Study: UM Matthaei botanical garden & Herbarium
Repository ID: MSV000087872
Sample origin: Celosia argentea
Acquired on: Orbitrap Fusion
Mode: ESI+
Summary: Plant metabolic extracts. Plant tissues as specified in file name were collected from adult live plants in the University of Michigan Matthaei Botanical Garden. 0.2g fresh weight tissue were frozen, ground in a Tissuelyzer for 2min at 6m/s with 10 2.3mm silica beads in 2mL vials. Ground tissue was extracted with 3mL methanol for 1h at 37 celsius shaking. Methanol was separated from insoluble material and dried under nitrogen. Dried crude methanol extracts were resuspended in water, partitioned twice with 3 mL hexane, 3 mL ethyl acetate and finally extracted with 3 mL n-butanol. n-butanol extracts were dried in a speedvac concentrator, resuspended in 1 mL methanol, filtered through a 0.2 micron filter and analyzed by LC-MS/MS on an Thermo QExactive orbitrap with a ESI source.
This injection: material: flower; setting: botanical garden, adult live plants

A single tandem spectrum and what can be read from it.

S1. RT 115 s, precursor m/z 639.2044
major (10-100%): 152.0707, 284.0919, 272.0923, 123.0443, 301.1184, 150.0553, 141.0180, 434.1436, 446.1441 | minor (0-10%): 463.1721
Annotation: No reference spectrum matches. Tentative formulas, best first: C28H35N2O15+ (score 0.15, explains 92%). By mass alone: 152.0707 C8H10NO2+, 123.0443 C7H7O2+.
